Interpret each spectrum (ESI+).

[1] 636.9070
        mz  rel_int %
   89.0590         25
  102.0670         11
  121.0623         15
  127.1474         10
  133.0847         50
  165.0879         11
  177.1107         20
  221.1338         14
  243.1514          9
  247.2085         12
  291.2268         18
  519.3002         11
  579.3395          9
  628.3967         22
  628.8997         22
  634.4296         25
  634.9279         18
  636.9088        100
By mass alone: 127.1474 C9H19+, 89.0590 C4H9O2+. Possible markers: 89.0590 (polyethylene glycol unit). Retention 6.2 min.

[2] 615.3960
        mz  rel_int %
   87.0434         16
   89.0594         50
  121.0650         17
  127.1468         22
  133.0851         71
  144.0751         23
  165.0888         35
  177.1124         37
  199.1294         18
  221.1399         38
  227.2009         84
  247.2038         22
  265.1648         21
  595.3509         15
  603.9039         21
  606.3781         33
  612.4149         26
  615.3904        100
Tentative composition C29H59O13+. Retention 6.2 min.

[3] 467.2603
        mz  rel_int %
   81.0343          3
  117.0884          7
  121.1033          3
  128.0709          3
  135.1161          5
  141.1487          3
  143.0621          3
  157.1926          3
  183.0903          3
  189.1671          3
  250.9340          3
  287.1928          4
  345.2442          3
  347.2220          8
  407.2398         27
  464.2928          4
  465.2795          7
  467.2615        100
Tentative composition C23H40NaO8+. Retention 6.3 min.

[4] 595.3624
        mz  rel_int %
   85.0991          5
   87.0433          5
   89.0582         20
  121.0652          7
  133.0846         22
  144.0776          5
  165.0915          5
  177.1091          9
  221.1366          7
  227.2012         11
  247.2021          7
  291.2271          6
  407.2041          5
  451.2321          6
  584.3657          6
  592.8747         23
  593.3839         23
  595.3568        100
By mass alone: 165.0915 C10H13O2+, 121.0652 C8H9O+, 87.0433 C4H7O2+. Retention 6.2 min.

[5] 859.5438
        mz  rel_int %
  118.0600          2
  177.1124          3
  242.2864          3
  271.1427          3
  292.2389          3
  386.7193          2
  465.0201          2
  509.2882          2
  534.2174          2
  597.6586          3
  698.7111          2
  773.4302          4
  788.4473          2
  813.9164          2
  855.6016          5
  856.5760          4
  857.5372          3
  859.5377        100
Tentative composition C43H80NaO15+. This scan alone may not settle the call. Retention 6.3 min.

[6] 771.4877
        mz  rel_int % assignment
   87.0423          2
  121.0617          1 C6H10NaO+
  133.0852          2 C6H13O3+
  141.0794          1
  151.0961          2 C6H15O4+
  214.1094          2
  217.1963          1
  397.2694         16
  398.2787          7
  399.2823          2
  529.3436          1
  685.3732          2 C33H58NaO13+ loss of C6H14
  715.3563          2
  767.5153          2
  768.5381          3
  769.3743          1
  769.4201          2
  771.4854        100
Tentative composition C39H72NaO13+. This scan alone may not settle the call. (p = 0.72). Retention 6.4 min.
Possible structures for C39H72O13 [M+Na]+ (probability): CCCCCCCCCc1ccc(OCCOCCOCCOCCOCCOCCOCCOCCOCCOCCOCCOCCO)cc1 13% | something else 87%

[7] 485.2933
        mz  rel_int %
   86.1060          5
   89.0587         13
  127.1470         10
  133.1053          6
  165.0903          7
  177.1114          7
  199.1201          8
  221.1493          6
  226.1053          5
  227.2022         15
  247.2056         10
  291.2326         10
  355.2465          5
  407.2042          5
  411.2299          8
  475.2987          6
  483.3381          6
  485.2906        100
By mass alone: 127.1470 C9H19+, 89.0587 C4H9O2+. Possible markers: 89.0587 (polyethylene glycol unit). Retention 6.3 min.

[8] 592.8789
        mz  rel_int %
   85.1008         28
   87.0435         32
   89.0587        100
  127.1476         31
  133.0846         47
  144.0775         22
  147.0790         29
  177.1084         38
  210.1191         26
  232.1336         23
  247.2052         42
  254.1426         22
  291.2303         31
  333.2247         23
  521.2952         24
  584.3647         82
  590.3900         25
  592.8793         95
By mass alone: 127.1476 C9H19+, 89.0587 C4H9O2+, 87.0435 C4H7O2+, 85.1008 C6H13+. Possible markers: 89.0587 (polyethylene glycol unit). Retention 6.3 min.

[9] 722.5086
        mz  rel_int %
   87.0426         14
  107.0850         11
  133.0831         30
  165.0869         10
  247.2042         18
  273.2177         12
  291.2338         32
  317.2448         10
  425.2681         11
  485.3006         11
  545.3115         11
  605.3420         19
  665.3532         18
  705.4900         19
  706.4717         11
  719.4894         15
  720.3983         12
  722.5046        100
Composition C37H72NO12+; not identified further. This scan alone may not settle the call. Retention 6.3 min.

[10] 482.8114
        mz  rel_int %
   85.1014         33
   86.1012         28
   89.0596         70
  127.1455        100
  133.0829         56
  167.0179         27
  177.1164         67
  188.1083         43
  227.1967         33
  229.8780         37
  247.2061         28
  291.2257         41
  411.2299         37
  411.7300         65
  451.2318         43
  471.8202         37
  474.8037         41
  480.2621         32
By mass alone: 89.0596 C4H9O2+, 85.1014 C6H13+. Possible markers: 89.0596 (polyethylene glycol unit). Retention 6.3 min.

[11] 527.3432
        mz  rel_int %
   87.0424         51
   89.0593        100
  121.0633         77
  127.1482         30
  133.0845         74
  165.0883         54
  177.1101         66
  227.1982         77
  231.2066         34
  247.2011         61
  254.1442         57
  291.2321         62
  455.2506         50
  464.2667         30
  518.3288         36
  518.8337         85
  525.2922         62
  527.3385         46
By mass alone: 127.1482 C9H19+, 89.0593 C4H9O2+. Possible markers: 89.0593 (polyethylene glycol unit). Retention 6.3 min.

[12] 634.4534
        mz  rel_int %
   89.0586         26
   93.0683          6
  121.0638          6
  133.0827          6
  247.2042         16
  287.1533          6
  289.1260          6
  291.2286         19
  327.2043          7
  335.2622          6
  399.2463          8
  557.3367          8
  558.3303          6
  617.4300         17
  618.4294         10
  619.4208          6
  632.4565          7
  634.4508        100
Composition C33H64NO10+; not identified further. Retention 6.4 min.

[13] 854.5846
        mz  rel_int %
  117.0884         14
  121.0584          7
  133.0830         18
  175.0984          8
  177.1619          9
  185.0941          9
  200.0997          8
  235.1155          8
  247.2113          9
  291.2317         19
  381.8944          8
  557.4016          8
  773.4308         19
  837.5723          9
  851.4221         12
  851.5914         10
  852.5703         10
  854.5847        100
Tentative composition C43H84NO15+. This scan alone may not settle the call. Retention 6.3 min.

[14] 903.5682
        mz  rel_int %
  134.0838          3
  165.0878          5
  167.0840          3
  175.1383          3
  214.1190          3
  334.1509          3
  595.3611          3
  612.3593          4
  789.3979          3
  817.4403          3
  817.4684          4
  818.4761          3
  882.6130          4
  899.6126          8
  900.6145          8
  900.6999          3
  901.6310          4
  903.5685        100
Tentative composition C45H84NaO16+. This ion alone may not settle the call. Retention 6.3 min.

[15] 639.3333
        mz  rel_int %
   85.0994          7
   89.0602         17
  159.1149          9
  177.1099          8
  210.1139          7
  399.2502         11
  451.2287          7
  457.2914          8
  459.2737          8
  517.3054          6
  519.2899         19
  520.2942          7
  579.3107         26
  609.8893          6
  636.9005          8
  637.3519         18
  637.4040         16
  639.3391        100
Losses from the precursor: C2H4O2 to 579.3107. By mass alone: 89.0602 C4H9O2+. Possible markers: 89.0602 (polyethylene glycol unit). Retention 6.3 min.

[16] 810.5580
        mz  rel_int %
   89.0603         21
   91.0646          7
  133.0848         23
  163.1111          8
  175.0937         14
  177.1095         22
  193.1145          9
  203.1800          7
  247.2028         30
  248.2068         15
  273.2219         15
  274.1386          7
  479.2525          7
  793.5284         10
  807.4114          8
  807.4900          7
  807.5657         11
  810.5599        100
Tentative composition C41H80NO14+. This scan alone may not settle the call. Retention 6.3 min.

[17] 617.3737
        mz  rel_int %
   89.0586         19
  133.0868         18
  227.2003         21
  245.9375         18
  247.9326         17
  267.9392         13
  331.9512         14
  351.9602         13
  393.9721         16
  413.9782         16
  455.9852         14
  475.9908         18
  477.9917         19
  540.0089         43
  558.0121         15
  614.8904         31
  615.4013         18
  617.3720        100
By mass alone: 89.0586 C4H9O2+. Possible markers: 89.0586 (polyethylene glycol unit). Retention 6.2 min.

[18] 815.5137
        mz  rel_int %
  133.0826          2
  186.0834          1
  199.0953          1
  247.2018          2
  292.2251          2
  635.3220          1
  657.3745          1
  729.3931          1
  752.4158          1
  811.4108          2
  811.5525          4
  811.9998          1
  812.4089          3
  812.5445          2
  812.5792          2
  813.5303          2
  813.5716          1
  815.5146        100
Tentative composition C41H76NaO14+. This ion alone may not settle the call. Retention 6.3 min.

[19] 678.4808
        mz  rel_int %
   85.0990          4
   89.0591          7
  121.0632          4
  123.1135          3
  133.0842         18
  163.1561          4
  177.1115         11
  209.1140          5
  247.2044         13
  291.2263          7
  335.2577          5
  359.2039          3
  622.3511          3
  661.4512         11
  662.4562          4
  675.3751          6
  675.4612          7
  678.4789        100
Likely formula C35H64O11 ([M+NH4]+, ion C35H68NO11+). Retention 6.4 min.

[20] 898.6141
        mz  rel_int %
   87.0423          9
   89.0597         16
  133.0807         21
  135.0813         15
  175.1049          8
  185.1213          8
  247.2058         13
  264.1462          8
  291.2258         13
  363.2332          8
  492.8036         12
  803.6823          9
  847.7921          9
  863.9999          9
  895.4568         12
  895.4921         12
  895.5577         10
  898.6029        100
Tentative composition C45H88NO16+. This scan alone may not settle the call. Retention 6.3 min.

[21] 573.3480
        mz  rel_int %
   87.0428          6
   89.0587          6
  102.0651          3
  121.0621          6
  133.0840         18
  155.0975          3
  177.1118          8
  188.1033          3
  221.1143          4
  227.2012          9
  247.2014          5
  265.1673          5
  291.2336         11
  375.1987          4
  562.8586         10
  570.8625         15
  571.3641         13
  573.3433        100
By mass alone: 102.0651 C3H8N3O+, 89.0587 C4H9O2+. Possible markers: 89.0587 (polyethylene glycol unit). Retention 6.3 min.

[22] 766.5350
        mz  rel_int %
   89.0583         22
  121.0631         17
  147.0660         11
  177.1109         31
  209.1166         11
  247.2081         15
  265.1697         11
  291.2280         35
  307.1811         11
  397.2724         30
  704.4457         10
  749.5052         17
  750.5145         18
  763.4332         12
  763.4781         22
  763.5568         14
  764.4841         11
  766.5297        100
Tentative composition C39H76NO13+. This scan alone may not settle the call. Retention 6.4 min.

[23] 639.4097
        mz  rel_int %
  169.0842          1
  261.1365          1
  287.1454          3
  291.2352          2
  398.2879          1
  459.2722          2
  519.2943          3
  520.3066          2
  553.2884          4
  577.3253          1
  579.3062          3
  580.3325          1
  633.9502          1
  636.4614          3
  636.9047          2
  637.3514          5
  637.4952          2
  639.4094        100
Tentative composition C35H59O10+. This scan alone may not settle the call. Retention 6.4 min.

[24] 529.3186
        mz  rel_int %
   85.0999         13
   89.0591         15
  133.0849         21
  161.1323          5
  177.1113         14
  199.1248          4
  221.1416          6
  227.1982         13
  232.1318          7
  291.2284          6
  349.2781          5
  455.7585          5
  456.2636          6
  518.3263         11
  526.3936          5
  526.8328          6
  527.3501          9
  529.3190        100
By mass alone: 161.1323 C12H17+, 89.0591 C4H9O2+. Possible markers: 89.0591 (polyethylene glycol unit). Retention 6.3 min.

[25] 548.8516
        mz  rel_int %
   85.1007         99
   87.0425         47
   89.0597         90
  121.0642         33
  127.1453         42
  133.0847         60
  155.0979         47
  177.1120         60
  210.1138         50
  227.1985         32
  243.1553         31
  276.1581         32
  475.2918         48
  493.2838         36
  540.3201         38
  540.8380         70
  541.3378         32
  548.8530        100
By mass alone: 89.0597 C4H9O2+, 85.1007 C6H13+. Possible markers: 89.0597 (polyethylene glycol unit). Retention 6.3 min.

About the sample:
Source: Homo sapiens
Instrument: maXis impact HD
Material: stool (fecal swab)
Extract: 90% ethanol-water
Method: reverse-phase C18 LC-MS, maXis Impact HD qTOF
Title: American Gut Phase 1 - Metabolomics
MassIVE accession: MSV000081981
